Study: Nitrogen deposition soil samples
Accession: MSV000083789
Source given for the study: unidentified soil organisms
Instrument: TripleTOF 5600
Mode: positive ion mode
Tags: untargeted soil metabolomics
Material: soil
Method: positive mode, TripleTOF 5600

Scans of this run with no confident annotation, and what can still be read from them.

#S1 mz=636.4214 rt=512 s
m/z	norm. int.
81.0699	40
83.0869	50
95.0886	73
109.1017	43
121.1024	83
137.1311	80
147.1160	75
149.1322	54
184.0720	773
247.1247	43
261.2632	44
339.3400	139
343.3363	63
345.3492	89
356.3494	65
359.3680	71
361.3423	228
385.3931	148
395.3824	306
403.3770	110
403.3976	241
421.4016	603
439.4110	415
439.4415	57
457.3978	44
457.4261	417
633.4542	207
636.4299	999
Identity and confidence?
Low-mass fragments fit 149.1322 C11H17+, 121.1024 C9H13+, 109.1017 C8H13+, 81.0699 C6H9+.

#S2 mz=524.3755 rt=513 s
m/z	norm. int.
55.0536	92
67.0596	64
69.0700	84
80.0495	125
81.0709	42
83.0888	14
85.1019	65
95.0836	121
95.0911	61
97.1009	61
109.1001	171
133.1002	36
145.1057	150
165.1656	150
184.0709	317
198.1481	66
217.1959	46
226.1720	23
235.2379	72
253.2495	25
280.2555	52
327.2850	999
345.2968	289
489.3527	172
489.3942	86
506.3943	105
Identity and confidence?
Low-mass fragments fit 97.1009 C7H13+, 85.1019 C6H13+, 80.0495 C5H6N+, 69.0700 C5H9+, 55.0536 C4H7+.

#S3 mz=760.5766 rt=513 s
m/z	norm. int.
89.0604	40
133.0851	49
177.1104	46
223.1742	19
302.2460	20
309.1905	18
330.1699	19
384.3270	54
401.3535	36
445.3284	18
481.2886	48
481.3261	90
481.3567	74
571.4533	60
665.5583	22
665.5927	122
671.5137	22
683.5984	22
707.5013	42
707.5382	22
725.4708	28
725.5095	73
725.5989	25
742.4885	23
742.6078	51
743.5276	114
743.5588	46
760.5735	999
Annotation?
Ion formula probably C38H82NO13+. This spectrum alone may not be enough to confirm it.

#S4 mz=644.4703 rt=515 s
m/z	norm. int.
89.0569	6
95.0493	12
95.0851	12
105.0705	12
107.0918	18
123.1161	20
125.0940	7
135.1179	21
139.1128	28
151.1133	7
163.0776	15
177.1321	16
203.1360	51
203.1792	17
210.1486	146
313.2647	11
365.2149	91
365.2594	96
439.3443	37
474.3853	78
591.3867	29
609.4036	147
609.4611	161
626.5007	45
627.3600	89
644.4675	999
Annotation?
Low-mass fragments fit 139.1128 C9H15O+, 135.1179 C10H15+, 105.0705 C8H9+, 95.0851 C7H11+.

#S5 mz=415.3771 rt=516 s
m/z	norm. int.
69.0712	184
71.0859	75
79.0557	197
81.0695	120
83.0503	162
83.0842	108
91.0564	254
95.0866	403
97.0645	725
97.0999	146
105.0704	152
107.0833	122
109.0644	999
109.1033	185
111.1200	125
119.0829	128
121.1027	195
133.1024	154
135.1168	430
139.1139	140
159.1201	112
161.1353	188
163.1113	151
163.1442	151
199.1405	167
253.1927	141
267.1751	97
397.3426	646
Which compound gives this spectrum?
Low-mass fragments fit 163.1442 C7H19N2O2+, 135.1168 C10H15+, 133.1024 C10H13+, 105.0704 C8H9+, 95.0866 C7H11+, 83.0503 C5H7O+, 81.0695 C6H9+, 71.0859 C5H11+.

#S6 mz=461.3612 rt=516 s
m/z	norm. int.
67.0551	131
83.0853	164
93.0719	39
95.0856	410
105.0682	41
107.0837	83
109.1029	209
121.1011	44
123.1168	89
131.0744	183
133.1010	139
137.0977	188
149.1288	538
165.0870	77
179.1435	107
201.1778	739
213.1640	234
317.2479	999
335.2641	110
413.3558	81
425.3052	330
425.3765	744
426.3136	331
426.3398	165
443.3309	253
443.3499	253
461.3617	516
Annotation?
Ion formula probably C29H49O4+.

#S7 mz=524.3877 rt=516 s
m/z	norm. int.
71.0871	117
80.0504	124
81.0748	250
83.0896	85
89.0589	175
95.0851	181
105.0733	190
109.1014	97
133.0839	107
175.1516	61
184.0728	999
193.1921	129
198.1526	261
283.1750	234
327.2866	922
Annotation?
Low-mass fragments fit 109.1014 C8H13+, 95.0851 C7H11+, 89.0589 C4H9O2+, 80.0504 C5H6N+. Possible markers: 89.0589 (polyethylene glycol unit).

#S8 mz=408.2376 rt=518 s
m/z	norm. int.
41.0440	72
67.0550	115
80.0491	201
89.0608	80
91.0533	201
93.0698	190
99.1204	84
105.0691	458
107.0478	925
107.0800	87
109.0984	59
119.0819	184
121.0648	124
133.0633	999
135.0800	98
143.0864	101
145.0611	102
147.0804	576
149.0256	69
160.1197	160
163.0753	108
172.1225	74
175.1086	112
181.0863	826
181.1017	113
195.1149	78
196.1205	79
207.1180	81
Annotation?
The ion is C22H34NO6+.
Peak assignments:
67.0550 = C5H7+
91.0533 = C7H7+
93.0698 = C7H9+
105.0691 = C8H9+
121.0648 = C8H9O+
135.0800 = C9H11O+
143.0864 = C11H11+
147.0804 = C10H11O+
163.0753 = C10H11O2+
181.0863 = C10H13O3+
181.1017 = C14H13+
207.1180 = C16H15+
